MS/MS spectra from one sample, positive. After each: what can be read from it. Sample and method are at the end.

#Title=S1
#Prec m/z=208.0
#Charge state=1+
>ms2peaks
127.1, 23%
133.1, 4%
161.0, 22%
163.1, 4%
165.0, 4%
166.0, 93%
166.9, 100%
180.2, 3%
Likely inorganic or metal-containing ion. A better scan would help confirm this. Estimated probability 0.58. RT 1278 s.

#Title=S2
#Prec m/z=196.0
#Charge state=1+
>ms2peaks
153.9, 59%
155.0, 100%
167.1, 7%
Likely inorganic or metal-containing ion. A better scan would help confirm this. Estimated probability 0.78. RT 1277 s.

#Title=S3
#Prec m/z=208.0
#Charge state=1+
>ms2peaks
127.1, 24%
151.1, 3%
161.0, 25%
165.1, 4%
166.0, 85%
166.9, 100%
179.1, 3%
Likely inorganic or metal-containing ion. A better scan would help confirm this. Estimated probability 0.71. RT 1284 s.

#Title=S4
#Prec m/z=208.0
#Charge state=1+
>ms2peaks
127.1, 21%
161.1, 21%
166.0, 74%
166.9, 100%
Likely inorganic or metal-containing ion. A better scan would help confirm this. Estimated probability 0.74. RT 1279 s.

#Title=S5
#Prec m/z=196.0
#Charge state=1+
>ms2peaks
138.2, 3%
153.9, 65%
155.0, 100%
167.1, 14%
Likely inorganic or metal-containing ion. Estimated probability 0.80. RT 1284 s.

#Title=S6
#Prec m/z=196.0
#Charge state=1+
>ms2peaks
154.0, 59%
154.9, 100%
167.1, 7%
Likely inorganic or metal-containing ion. Estimated probability 0.80. RT 1282 s.

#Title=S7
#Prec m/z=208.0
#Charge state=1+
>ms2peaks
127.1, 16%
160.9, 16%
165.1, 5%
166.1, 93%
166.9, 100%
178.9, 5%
Likely inorganic or metal-containing ion. A better scan would help confirm this. Estimated probability 0.75. RT 1285 s.

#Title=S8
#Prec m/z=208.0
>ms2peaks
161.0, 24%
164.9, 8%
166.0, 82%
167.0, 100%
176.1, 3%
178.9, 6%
Likely inorganic or metal-containing ion. A better scan would help confirm this. Estimated probability 0.75. RT 1275 s.

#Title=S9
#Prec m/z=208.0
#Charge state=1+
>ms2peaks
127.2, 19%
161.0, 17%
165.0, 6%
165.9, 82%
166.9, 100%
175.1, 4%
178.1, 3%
Likely inorganic or metal-containing ion. A better scan would help confirm this. Estimated probability 0.78. RT 1282 s.

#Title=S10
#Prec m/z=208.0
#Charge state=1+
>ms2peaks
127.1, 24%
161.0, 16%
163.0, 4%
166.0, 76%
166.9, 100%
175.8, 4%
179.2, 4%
Likely inorganic or metal-containing ion. A better scan would help confirm this. Estimated probability 0.78. RT 1281 s.

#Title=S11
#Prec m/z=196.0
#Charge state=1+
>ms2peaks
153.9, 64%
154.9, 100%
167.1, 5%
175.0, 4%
Likely inorganic or metal-containing ion. Estimated probability 0.65. RT 1278 s.

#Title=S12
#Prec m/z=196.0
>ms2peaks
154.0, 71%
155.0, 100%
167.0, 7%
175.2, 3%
Likely inorganic or metal-containing ion. Estimated probability 0.65. RT 1283 s.

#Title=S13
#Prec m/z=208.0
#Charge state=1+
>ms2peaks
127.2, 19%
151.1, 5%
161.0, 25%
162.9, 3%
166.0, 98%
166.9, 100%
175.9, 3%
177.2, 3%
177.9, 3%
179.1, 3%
Likely inorganic or metal-containing ion. A better scan would help confirm this. Estimated probability 0.78. RT 1277 s.

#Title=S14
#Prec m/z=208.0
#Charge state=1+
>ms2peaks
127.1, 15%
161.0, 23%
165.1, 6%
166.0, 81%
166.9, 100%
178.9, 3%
Likely inorganic or metal-containing ion. A better scan would help confirm this. Estimated probability 0.78. RT 1274 s.

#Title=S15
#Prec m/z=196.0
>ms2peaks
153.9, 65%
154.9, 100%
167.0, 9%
Likely inorganic or metal-containing ion. A better scan would help confirm this. Estimated probability 0.78. RT 1279 s.

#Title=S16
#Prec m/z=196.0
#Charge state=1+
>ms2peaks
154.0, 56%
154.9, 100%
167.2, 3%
Likely inorganic or metal-containing ion. Estimated probability 0.80. RT 1276 s.

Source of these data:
Source: Thalassiosira pseudonana
Acquired on: Thermo Scientific LTQ FT Ultra
Preparation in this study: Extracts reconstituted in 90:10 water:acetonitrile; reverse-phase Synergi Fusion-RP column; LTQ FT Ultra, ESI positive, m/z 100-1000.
Study design: The study characterizes dissolved organic matter produced by the diatom Thalassiosira pseudonana using untargeted metabolomics. It profiles both intracellular (endo) and extracellular (exo) metabolites.
Sample: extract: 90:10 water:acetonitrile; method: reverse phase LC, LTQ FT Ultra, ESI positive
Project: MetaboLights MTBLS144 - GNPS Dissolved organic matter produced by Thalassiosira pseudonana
